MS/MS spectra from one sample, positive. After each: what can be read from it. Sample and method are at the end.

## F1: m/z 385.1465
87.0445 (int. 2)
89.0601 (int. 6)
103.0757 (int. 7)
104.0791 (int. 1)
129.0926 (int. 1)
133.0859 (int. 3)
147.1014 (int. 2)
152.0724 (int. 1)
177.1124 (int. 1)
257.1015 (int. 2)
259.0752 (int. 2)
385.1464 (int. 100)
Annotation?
Tentative composition C16H26NaO9+. Another ion of the same compound would help confirm this. tR 3.1 min.
Fragment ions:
m/z 87.0445 C4H7O2+
m/z 89.0601 C4H9O2+
m/z 103.0757 C5H11O2+
m/z 129.0926 C7H13O2+
m/z 147.1014 C7H15O3+
m/z 177.1124 C8H17O4+
m/z 385.1464 C16H26NaO9+ precursor

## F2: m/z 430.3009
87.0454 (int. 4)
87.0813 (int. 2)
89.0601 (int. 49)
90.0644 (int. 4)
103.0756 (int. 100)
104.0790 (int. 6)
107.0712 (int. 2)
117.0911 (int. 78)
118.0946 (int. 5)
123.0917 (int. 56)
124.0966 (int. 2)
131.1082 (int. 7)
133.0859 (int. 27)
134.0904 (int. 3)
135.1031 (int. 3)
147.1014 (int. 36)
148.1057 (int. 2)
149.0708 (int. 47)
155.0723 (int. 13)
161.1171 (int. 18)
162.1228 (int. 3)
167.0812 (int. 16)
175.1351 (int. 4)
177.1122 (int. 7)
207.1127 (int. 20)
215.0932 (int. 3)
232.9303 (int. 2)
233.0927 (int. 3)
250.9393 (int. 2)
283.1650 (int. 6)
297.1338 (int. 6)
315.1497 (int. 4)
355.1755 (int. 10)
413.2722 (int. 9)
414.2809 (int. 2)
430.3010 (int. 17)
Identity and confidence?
Ion C19H44NO9+, likely [M+NH4]+ of C19H40O9; structure open. tR 3.1 min.
Fragment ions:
m/z 89.0601 C4H9O2+
m/z 103.0756 C5H11O2+
m/z 117.0911 C6H13O2+
m/z 131.1082 C7H15O2+
m/z 147.1014 C7H15O3+
m/z 161.1171 C8H17O3+
m/z 177.1122 C8H17O4+
m/z 413.2722 C19H41O9+ (NH3 lost)
m/z 430.3010 C19H44NO9+ precursor

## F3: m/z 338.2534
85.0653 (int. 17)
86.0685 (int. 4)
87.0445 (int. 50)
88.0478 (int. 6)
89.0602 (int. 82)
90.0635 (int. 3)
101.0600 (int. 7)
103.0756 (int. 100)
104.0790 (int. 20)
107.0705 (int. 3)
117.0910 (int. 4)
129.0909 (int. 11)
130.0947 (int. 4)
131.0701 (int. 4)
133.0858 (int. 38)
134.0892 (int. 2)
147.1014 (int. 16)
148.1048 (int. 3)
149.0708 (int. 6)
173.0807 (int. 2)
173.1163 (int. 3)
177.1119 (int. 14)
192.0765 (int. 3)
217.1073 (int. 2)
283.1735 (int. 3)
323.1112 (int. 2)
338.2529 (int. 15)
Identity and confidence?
Tentative composition C16H36NO6+. tR 3.1 min.
Structure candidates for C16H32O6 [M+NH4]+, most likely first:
C=CCOCCOCCOCCOCCOCCOC(C)C 0.13
C=CCOCCOCCOCCOCCOCCOCCC (in silico) 0.09
none of these 0.78
Fragment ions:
m/z 85.0653 C5H9O+
m/z 87.0445 C4H7O2+
m/z 89.0602 C4H9O2+
m/z 101.0600 C5H9O2+
m/z 103.0756 C5H11O2+
m/z 117.0910 C6H13O2+
m/z 129.0909 C7H13O2+
m/z 147.1014 C7H15O3+ (C9H21NO3 lost)
m/z 177.1119 C8H17O4+ (C8H19NO2 lost)
m/z 338.2529 C16H36NO6+ precursor

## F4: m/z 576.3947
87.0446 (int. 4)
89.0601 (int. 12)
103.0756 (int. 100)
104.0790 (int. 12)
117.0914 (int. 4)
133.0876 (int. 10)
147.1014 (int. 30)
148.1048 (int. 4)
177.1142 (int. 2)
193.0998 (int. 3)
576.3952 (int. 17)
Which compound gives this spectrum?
Ion C26H58NO12+, likely [M+NH4]+ of C26H54O12; structure open. Likely class: Organooxygen compounds. tR 3.1 min.
Structure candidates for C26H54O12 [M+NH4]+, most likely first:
COCCOCCOCCOCCOCCOCCOCCOCCOCCOCCOCCOC(C)C 0.47
CCCOCCOCCOCCOCCOCCOCCOCCOCCOCCOCCOCCOC 0.10
CCOCCOCCOCCOCCOCCOCCOCCOCCOCCOCCOCCOCC 0.03
none of these 0.40
Fragment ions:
m/z 89.0601 C4H9O2+
m/z 103.0756 C5H11O2+
m/z 147.1014 C7H15O3+
m/z 576.3952 C26H58NO12+ precursor

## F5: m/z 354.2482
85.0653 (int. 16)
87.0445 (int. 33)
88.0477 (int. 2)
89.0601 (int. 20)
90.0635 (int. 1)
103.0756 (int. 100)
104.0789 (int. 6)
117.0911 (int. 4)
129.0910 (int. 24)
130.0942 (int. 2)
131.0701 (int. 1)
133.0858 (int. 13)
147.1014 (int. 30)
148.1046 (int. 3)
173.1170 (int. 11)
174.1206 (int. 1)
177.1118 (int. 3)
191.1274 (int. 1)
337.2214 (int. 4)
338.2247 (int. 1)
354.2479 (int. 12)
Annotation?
Ion C16H36NO7+, likely [M+NH4]+ of C16H32O7; structure open. Likely class: Organooxygen compounds. tR 3.1 min.
Fragment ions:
m/z 85.0653 C5H9O+
m/z 87.0445 C4H7O2+
m/z 89.0601 C4H9O2+
m/z 103.0756 C5H11O2+
m/z 129.0910 C7H13O2+
m/z 147.1014 C7H15O3+
m/z 173.1170 C9H17O3+ (C7H19NO4 lost)
m/z 354.2479 C16H36NO7+ precursor

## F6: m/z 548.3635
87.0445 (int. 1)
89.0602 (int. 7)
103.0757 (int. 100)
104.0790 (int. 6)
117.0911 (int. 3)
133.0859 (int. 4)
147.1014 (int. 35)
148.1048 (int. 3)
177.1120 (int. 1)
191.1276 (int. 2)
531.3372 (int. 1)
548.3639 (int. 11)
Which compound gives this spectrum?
Tentatively COCCOCCOCCOCCOCCOCCOCCOCCOCCOCCOCCOC (C24H50O12, [M+NH4]+). Likely class: Organooxygen compounds. tR 3.1 min.
Structure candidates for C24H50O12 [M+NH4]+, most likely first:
COCCOCCOCCOCCOCCOCCOCCOCCOCCOCCOCCOC 0.56
none of these 0.44
Fragment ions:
m/z 89.0602 C4H9O2+
m/z 103.0757 C5H11O2+
m/z 147.1014 C7H15O3+
m/z 548.3639 C24H54NO12+ precursor

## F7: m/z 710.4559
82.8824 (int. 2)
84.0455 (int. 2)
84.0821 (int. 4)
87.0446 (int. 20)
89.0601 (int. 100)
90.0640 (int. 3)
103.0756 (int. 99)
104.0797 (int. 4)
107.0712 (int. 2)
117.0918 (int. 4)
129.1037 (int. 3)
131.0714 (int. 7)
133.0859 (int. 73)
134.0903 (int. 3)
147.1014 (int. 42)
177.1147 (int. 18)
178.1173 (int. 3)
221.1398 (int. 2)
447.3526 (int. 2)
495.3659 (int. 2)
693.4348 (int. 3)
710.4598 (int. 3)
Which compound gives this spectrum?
Tentatively COCCOCCOCCOCCOCCOCCOCCOCCOCCOCCOCCOCCOCCOCCOCCO (C31H64O16, [M+NH4]+). tR 3.1 min.
Structure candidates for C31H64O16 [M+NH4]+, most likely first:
COCCOCCOCCOCCOCCOCCOCCOCCOCCOCCOCCOCCOCCOCCOCCO 0.62
none of these 0.38
Fragment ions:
m/z 87.0446 C4H7O2+
m/z 89.0601 C4H9O2+
m/z 103.0756 C5H11O2+
m/z 131.0714 C6H11O3+
m/z 147.1014 C7H15O3+
m/z 710.4598 C31H68NO16+ precursor

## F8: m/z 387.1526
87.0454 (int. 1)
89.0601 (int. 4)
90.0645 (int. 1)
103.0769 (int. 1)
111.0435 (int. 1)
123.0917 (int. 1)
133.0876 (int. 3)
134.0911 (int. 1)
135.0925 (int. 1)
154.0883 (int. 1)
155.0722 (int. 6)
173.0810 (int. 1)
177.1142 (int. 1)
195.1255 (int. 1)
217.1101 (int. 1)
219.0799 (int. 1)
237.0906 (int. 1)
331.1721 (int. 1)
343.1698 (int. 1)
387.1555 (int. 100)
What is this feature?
Tentative composition C18H24N2NaO6+. Another ion of the same compound would help confirm this. tR 3.0 min.
Fragment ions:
m/z 87.0454 C4H7O2+
m/z 89.0601 C4H9O2+
m/z 103.0769 C5H11O2+
m/z 111.0435 C6H7O2+
m/z 123.0917 C7H11N2+
m/z 173.0810 C8H13O4+
m/z 387.1555 C18H24N2NaO6+ precursor

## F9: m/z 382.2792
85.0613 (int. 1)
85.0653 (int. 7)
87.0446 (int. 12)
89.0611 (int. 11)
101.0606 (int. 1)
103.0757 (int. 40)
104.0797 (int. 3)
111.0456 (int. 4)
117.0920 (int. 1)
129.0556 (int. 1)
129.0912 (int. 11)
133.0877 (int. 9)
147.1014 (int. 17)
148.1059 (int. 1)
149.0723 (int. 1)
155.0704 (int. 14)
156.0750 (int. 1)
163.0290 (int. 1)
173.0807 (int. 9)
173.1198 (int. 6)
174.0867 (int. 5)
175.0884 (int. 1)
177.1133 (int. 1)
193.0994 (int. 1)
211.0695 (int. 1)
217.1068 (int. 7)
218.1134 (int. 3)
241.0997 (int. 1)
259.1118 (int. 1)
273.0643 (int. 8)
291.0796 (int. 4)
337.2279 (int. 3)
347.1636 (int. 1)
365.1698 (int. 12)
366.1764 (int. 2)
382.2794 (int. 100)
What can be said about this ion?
Low-mass fragments fit 174.0867 C6H12N3O3+, 111.0456 C6H7O2+, 89.0611 C4H9O2+, 87.0446 C4H7O2+. Tentative formulas, best first: C18H40NO7+ (66% of fragment height). tR 3.1 min.

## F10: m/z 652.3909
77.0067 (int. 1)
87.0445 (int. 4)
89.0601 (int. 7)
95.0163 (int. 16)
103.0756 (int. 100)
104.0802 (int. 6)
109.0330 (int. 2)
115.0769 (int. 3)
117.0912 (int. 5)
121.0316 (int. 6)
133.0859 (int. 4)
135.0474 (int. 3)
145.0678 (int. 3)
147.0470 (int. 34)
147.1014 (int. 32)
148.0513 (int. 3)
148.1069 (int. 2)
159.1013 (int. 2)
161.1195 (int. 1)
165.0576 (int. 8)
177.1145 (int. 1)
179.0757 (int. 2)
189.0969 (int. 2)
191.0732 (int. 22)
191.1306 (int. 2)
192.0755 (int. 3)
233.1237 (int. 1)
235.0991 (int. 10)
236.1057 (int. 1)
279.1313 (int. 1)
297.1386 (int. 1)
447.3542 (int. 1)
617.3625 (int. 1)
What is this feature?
Tentative composition C28H62NO13S+. tR 3.1 min.
Fragment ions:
m/z 89.0601 C4H9O2+
m/z 95.0163 C2H7O2S+
m/z 103.0756 C5H11O2+
m/z 117.0912 C6H13O2+
m/z 121.0316 C4H9O2S+
m/z 147.0470 C6H11O2S+
m/z 147.1014 C7H15O3+
m/z 165.0576 C6H13O3S+
m/z 191.0732 C8H15O3S+
m/z 235.0991 C10H19O4S+

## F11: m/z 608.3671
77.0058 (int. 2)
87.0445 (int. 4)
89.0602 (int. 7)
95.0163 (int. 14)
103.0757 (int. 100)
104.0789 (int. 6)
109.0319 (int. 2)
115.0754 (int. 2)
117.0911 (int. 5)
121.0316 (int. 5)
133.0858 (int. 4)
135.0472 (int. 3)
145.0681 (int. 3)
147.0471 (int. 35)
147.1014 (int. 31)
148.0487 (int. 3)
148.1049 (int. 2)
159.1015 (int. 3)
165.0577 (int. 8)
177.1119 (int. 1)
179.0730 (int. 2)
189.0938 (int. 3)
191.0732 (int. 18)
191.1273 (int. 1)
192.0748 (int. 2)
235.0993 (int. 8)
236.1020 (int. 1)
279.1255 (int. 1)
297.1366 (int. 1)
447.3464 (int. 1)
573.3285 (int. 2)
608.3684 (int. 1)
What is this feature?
Tentative composition C26H58NO12S+. tR 3.1 min.
Fragment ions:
m/z 89.0602 C4H9O2+
m/z 95.0163 C2H7O2S+
m/z 103.0757 C5H11O2+
m/z 117.0911 C6H13O2+
m/z 121.0316 C4H9O2S+
m/z 147.0471 C6H11O2S+
m/z 147.1014 C7H15O3+
m/z 165.0577 C6H13O3S+
m/z 191.0732 C8H15O3S+
m/z 235.0993 C10H19O4S+
m/z 608.3684 C26H58NO12S+ precursor

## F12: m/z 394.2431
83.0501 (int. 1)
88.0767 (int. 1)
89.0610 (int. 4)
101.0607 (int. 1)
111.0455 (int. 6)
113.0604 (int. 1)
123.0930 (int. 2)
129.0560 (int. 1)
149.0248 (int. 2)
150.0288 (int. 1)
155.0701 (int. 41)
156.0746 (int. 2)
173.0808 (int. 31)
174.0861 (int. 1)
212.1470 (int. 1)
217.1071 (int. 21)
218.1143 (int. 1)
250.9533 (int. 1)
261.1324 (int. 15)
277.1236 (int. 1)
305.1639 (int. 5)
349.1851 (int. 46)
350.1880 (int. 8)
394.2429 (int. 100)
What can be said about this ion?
Tentative composition C18H36NO8+. A better scan would help confirm this. tR 3.1 min.
Fragment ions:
m/z 89.0610 C4H9O2+
m/z 111.0455 C6H7O2+
m/z 173.0808 C8H13O4+
m/z 217.1071 C10H17O5+ (C8H19NO3 lost)
m/z 261.1324 C12H21O6+ (C6H15NO2 lost)
m/z 349.1851 C16H29O8+ (C2H7N lost)
m/z 394.2429 C18H36NO8+ precursor

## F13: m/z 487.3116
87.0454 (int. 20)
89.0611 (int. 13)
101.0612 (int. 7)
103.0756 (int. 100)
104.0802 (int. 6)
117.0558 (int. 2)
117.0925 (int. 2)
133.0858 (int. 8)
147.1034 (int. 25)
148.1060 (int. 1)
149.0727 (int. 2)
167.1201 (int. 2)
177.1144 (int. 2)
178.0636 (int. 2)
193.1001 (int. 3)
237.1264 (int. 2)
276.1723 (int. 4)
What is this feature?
Tentatively COCCOCCOCCOCCOCCOCCOCCOCCOCCOCCOC (C22H46O11, [M+H]+). Likely class: Organooxygen compounds. tR 3.0 min.
Structure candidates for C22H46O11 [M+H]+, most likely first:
COCCOCCOCCOCCOCCOCCOCCOCCOCCOCCOC 0.59
COCCOCCOCCOCCOCC(CO)COCCOCCOCCOCCOC 0.03
none of these 0.38
Fragment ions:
m/z 87.0454 C4H7O2+
m/z 89.0611 C4H9O2+
m/z 101.0612 C5H9O2+
m/z 103.0756 C5H11O2+

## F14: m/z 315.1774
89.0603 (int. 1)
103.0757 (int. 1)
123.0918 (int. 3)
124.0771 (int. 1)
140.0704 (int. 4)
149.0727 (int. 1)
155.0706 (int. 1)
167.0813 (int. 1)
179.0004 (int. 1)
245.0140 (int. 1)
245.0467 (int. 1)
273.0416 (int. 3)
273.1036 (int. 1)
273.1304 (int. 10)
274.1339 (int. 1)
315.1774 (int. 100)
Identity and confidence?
Ion formula C14H28NaO6+; adduct and structure open. Another ion of the same compound would help confirm this. tR 3.1 min.

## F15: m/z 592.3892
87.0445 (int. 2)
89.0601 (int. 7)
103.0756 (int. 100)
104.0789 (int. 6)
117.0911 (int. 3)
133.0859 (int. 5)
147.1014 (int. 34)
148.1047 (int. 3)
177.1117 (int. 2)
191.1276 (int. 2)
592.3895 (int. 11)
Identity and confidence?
Tentatively COCCOCCOCCOCCOCCOCCOCCOCCOCCOCCOCCOCCOC (C26H54O13, [M+NH4]+). Likely class: Organooxygen compounds. tR 3.1 min.
Structure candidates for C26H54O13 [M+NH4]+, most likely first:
COCCOCCOCCOCCOCCOCCOCCOCCOCCOCCOCCOCCOC 0.58
none of these 0.42
Fragment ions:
m/z 89.0601 C4H9O2+
m/z 103.0756 C5H11O2+
m/z 147.1014 C7H15O3+
m/z 592.3895 C26H58NO13+ precursor

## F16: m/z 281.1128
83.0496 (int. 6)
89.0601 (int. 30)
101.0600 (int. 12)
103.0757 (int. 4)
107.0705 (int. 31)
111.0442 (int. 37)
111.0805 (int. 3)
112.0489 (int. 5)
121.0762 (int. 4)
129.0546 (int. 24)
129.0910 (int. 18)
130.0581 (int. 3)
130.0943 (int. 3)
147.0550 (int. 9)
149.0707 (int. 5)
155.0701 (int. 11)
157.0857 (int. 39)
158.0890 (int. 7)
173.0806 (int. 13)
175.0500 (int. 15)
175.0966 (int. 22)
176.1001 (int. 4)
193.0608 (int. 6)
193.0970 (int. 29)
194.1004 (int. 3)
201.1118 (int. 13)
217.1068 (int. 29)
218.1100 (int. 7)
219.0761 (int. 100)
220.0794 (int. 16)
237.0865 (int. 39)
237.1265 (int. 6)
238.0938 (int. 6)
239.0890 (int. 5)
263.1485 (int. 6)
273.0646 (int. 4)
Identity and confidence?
Ion formula C13H17N2O5+; adduct and structure open. Likely class: Benzene and substituted derivatives. tR 3.1 min.
Structure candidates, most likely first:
Cc1ccc(NC(=O)OCCO)cc1NC(=O)OCCO as [M+H-H2O]+ 0.30
C=COC(=O)Nc1cc(NC(=O)OCCO)ccc1C as [M+H]+ (in silico) 0.04
none of these 0.66
Fragment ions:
m/z 83.0496 C5H7O+ (C8H10N2O4 lost)
m/z 89.0601 C4H9O2+ (C9H8N2O3 lost)
m/z 101.0600 C5H9O2+ (C8H8N2O3 lost)
m/z 103.0757 C5H11O2+ (C8H6N2O3 lost)
m/z 107.0705 C4H11O3+ (C9H6N2O2 lost)
m/z 111.0442 C6H7O2+ (C7H10N2O3 lost)
m/z 129.0546 C6H9O3+ (C7H8N2O2 lost)
m/z 129.0910 C7H13O2+ (C6H4N2O3 lost)
m/z 147.0550 C8H7N2O+ (C5H10O4 lost)
m/z 149.0707 C8H9N2O+ (C5H8O4 lost)
m/z 157.0857 C8H13O3+ (C5H4N2O2 lost)
m/z 173.0806 C8H13O4+ (C5H4N2O lost)
m/z 175.0500 C9H7N2O2+ (C4H10O3 lost)
m/z 193.0608 C9H9N2O3+ (C4H8O2 lost)
m/z 193.0970 C10H13N2O2+ (C3H4O3 lost)
m/z 219.0761 C11H11N2O3+ (C2H6O2 lost)
m/z 237.0865 C11H13N2O4+ (C2H4O lost)

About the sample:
Organism or sample type: Homo sapiens
Instrument: Q Exactive
Preparation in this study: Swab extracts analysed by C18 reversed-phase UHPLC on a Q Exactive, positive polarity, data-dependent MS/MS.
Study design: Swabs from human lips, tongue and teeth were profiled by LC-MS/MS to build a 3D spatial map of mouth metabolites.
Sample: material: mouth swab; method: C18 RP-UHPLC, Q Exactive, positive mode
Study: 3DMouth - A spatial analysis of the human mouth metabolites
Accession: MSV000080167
